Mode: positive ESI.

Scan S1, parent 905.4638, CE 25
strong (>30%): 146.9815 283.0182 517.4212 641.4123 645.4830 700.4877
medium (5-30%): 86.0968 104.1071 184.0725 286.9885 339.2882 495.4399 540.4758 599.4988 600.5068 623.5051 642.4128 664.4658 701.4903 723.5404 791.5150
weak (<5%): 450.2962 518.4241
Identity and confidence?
By mass alone: 104.1071 C5H14NO+, 86.0968 C5H12N+. RT 478 s.

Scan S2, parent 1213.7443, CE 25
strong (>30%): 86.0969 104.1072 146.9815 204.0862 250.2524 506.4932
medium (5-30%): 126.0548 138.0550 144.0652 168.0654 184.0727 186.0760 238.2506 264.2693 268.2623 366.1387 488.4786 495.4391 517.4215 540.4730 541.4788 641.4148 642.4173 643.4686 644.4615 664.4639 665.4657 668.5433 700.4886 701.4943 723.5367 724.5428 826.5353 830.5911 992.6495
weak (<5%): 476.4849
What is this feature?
By mass alone: 168.0654 C8H10NO3+, 144.0652 C6H10NO3+, 138.0550 C7H8NO2+, 126.0548 C6H8NO2+, 104.1072 C5H14NO+, 86.0969 C5H12N+. RT 479 s.

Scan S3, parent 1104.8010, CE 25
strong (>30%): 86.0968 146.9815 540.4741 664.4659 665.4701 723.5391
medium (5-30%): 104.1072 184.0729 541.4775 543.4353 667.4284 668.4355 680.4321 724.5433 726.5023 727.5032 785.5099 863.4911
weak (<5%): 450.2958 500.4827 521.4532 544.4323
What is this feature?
By mass alone: 104.1072 C5H14NO+, 86.0968 C5H12N+. RT 484 s.

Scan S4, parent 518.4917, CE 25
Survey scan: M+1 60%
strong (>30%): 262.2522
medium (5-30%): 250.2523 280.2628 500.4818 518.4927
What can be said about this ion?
Tentatively the lipid Cer 34:2;O2 (C34H65NO3, [M+H-H2O]+). Estimated probability 0.57. RT 485 s.
Peaks: 250.2523: C17H32N+ | 262.2522: C18H32N+ | 280.2628: C18H34NO+ | 500.4818: C34H62NO+ (loss of H2O) | 518.4927: precursor

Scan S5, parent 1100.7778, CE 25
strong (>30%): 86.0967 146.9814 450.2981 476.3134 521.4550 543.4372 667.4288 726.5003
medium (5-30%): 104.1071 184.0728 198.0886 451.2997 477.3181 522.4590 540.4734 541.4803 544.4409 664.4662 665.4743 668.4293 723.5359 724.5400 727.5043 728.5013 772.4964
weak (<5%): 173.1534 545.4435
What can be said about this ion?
By mass alone: 104.1071 C5H14NO+, 86.0967 C5H12N+. RT 486 s.

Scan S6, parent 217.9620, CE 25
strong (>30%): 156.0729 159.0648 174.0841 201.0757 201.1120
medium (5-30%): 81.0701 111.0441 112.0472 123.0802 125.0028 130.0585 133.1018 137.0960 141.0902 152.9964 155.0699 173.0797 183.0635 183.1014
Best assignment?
Not annotated. RT 495 s.

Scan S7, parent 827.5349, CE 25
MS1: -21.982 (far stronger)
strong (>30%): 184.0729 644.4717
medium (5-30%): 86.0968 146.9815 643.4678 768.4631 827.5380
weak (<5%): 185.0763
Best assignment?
Ion formula C46H78NNaO8P+; adduct and structure open. Class: Glycerophospholipids. The selected precursor is its M+1 isotope peak. Estimated probability 0.90. RT 495 s.

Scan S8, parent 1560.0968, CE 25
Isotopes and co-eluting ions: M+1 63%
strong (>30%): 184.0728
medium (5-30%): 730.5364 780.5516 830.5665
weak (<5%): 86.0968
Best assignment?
Likely the lipid PC 36:5 (C44H78NO8P, [2M+H]+). Another ion of the same compound would help confirm this. Estimated probability 0.89. RT 501 s.
Peaks: 86.0968: C5H12N+ | 184.0728: C5H15NO4P+

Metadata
Organism: Homo sapiens
Acquired on: ABI Sciex 6600 TripleTOF
Genotype: wild type
Strain: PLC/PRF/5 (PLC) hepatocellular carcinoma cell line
Material: Cultured cells
Sample: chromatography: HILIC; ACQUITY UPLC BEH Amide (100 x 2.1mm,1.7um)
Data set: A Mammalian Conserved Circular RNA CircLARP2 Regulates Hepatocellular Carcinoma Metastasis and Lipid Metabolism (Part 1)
